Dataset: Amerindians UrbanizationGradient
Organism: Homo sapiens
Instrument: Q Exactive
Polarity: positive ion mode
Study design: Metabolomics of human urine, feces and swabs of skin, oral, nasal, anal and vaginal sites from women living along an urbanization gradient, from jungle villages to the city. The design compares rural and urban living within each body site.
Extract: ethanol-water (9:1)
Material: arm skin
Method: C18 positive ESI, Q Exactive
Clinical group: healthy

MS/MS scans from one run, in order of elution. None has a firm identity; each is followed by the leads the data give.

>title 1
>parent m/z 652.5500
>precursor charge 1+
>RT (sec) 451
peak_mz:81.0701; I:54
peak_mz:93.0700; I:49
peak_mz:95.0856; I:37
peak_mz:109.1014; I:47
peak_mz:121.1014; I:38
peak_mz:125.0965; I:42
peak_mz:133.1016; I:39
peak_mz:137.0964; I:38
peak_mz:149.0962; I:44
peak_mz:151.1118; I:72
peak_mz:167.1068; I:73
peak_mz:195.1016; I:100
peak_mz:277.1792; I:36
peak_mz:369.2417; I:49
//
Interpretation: Best ion formula, uncertain: C37H75NNaO6+. This ion alone may not settle the call. Estimated probability 0.53.
Fragment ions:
  m/z 277.1792 C17H25O3+
  m/z 195.1016 C11H15O3+
  m/z 167.1068 C10H15O2+
  m/z 151.1118 C10H15O+
  m/z 149.0962 C10H13O+
  m/z 137.0964 C9H13O+
  m/z 109.1014 C8H13+
  m/z 95.0856 C7H11+
  m/z 93.0700 C7H9+
  m/z 81.0701 C6H9+

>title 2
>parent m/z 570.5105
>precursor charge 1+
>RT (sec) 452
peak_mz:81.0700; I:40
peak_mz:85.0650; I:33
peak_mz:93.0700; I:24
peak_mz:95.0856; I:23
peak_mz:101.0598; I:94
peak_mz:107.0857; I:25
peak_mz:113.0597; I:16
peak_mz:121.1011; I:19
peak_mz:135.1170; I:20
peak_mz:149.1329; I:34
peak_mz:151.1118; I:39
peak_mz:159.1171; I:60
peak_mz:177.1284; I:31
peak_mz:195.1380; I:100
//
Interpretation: Best ion formula, uncertain: C34H68NO5+. This scan alone may not settle the call. Estimated probability 0.72.
Fragment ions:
  m/z 195.1380 C12H19O2+
  m/z 177.1284 C12H17O+
  m/z 159.1171 C12H15+
  m/z 151.1118 C10H15O+
  m/z 149.1329 C11H17+
  m/z 135.1170 C10H15+
  m/z 113.0597 C6H9O2+
  m/z 107.0857 C8H11+
  m/z 101.0598 C5H9O2+
  m/z 95.0856 C7H11+
  m/z 93.0700 C7H9+
  m/z 85.0650 C5H9O+
  m/z 81.0700 C6H9+

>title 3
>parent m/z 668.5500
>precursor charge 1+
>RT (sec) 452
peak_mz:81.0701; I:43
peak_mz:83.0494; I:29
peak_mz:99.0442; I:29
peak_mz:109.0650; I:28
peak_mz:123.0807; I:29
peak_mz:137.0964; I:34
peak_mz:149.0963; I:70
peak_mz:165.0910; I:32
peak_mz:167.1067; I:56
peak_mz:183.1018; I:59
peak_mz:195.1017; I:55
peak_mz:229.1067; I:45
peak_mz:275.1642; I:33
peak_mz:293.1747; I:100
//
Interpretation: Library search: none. No confident formula. Low-mass fragments fit 149.0963 C10H13O+, 137.0964 C9H13O+, 109.0650 C7H9O+, 99.0442 C5H7O2+, 83.0494 C5H7O+, 81.0701 C6H9+.

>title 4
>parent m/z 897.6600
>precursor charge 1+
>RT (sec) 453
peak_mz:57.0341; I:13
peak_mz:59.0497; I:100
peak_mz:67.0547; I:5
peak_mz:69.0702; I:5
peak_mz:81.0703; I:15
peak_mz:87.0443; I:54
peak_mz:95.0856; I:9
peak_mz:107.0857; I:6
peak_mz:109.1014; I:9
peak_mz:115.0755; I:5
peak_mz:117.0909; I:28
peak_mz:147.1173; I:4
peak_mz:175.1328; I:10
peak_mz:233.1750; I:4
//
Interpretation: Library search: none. No confident formula. Low-mass fragments fit 117.0909 C6H13O2+, 109.1014 C8H13+, 107.0857 C8H11+, 95.0856 C7H11+, 87.0443 C4H7O2+, 81.0703 C6H9+, 69.0702 C5H9+, 59.0497 C3H7O+, 57.0341 C3H5O+.

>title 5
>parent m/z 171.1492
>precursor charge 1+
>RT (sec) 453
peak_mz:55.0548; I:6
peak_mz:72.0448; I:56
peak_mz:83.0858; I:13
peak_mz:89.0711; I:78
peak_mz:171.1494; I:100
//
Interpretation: Ion C9H19N2O+, likely [M+H]+ of C9H18N2O; structure open. Estimated probability 0.90.
Fragment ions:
  m/z 171.1494 C9H19N2O+ precursor
  m/z 89.0711 C3H9N2O+
  m/z 83.0858 C6H11+
  m/z 72.0448 C3H6NO+
  m/z 55.0548 C4H7+
Chance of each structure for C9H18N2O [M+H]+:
  3-Cyclohexyl-1,1-dimethylurea, CN(C)C(=O)NC1CCCCC1 0.28
  something else 0.72

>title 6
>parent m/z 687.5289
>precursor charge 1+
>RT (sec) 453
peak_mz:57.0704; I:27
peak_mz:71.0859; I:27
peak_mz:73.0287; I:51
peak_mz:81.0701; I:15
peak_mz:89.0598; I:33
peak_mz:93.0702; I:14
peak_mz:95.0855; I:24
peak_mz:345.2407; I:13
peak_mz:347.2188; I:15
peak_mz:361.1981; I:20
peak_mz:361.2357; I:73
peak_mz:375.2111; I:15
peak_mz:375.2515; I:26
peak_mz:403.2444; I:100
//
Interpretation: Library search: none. No confident formula. Low-mass fragments fit 95.0855 C7H11+, 93.0702 C7H9+, 89.0598 C4H9O2+, 81.0701 C6H9+, 73.0287 C3H5O2+, 71.0859 C5H11+, 57.0704 C4H9+. Often a marker: 89.0598 (polyethylene glycol unit); isomers are possible.

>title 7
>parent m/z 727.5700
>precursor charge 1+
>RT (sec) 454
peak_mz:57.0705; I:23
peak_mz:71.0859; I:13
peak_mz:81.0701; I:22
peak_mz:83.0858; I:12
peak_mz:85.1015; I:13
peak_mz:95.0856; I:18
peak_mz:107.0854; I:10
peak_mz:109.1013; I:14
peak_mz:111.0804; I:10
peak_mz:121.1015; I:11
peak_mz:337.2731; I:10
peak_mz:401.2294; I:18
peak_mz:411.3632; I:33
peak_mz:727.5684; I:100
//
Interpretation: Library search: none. No confident formula. Low-mass fragments fit 111.0804 C7H11O+, 109.1013 C8H13+, 107.0854 C8H11+, 95.0856 C7H11+, 85.1015 C6H13+, 83.0858 C6H11+, 81.0701 C6H9+, 71.0859 C5H11+, 57.0705 C4H9+.

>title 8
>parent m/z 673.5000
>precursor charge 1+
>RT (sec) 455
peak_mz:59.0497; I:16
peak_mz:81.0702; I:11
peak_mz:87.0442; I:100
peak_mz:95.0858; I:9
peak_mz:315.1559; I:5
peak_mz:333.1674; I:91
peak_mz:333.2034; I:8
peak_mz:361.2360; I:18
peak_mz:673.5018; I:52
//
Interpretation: Best ion formula, uncertain: C37H71NO7P+. The selected precursor is its M+1 isotope peak. Estimated probability 0.54.

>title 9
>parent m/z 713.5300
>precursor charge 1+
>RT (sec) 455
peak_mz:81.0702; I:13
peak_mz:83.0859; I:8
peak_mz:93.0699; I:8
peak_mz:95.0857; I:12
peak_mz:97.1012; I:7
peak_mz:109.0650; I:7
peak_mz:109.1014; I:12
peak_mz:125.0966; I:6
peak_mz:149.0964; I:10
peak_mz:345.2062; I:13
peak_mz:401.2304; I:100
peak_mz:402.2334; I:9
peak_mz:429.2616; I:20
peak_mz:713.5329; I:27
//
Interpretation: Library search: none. No confident formula. Low-mass fragments fit 149.0964 C10H13O+, 109.1014 C8H13+, 109.0650 C7H9O+, 97.1012 C7H13+, 95.0857 C7H11+, 93.0699 C7H9+, 83.0859 C6H11+, 81.0702 C6H9+.

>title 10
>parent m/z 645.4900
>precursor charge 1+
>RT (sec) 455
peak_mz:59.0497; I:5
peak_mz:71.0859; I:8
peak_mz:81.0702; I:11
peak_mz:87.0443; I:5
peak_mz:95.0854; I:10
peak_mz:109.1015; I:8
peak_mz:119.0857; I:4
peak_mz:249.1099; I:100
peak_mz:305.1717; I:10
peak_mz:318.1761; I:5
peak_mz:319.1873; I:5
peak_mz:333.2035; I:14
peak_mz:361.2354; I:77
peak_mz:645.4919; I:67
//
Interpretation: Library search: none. No confident formula. Low-mass fragments fit 109.1015 C8H13+, 95.0854 C7H11+, 87.0443 C4H7O2+, 81.0702 C6H9+, 71.0859 C5H11+.

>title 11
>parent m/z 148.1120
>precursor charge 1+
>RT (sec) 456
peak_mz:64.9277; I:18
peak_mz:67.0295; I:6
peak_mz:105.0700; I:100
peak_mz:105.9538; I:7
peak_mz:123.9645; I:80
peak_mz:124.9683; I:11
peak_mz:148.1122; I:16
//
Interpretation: Best ion formula, uncertain: C10H14N+. This spectrum alone may not be enough to confirm it.

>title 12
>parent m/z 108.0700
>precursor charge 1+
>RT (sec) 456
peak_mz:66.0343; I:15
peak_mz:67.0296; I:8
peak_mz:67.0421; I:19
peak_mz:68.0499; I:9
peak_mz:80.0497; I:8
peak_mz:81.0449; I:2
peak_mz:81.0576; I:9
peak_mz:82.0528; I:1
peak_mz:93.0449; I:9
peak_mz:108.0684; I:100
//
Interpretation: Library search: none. No confident formula. Low-mass fragments fit 93.0449 C5H5N2+, 81.0449 C4H5N2+, 80.0497 C5H6N+, 68.0499 C4H6N+, 67.0296 C3H3N2+, 66.0343 C4H4N+.

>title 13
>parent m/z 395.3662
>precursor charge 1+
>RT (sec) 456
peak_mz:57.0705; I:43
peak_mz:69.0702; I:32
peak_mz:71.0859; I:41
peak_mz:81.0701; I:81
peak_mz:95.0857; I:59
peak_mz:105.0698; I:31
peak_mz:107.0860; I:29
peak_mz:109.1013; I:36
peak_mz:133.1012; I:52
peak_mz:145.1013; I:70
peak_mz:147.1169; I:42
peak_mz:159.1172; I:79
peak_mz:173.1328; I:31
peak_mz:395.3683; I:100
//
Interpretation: Ion C29H47+, likely [M+H-2H2O]+ of C29H50O2; structure open. Likely class: Steroids and steroid derivatives. Estimated probability 0.86.
Fragment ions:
  m/z 395.3683 C29H47+ precursor
  m/z 173.1328 C13H17+
  m/z 159.1172 C12H15+
  m/z 147.1169 C11H15+
  m/z 145.1013 C11H13+
  m/z 109.1013 C8H13+
  m/z 107.0860 C8H11+
  m/z 105.0698 C8H9+
  m/z 95.0857 C7H11+
  m/z 81.0701 C6H9+
  m/z 71.0859 C5H11+
  m/z 69.0702 C5H9+
  m/z 57.0705 C4H9+

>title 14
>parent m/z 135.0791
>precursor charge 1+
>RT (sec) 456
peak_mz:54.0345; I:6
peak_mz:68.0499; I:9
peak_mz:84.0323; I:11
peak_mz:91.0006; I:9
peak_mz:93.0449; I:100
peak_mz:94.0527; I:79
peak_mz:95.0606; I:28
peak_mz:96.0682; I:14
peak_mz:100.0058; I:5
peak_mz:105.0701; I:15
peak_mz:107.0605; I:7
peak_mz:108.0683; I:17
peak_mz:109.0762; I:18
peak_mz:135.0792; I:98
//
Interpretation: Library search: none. No confident formula. Precursor loses HCN to 108.0683. Low-mass fragments fit 107.0605 C6H7N2+, 105.0701 C8H9+, 95.0606 C5H7N2+, 93.0449 C5H5N2+, 68.0499 C4H6N+.

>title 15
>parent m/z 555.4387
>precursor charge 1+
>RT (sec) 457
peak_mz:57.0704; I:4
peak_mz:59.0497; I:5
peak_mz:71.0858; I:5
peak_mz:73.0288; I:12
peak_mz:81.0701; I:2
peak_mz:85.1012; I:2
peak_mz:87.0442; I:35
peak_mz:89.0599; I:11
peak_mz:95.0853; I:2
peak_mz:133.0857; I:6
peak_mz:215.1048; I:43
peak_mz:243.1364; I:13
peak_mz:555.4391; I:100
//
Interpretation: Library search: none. No confident formula. Low-mass fragments fit 95.0853 C7H11+, 89.0599 C4H9O2+, 87.0442 C4H7O2+, 81.0701 C6H9+, 73.0288 C3H5O2+, 71.0858 C5H11+, 59.0497 C3H7O+, 57.0704 C4H9+. Often a marker: 89.0599 (polyethylene glycol unit); isomers are possible.
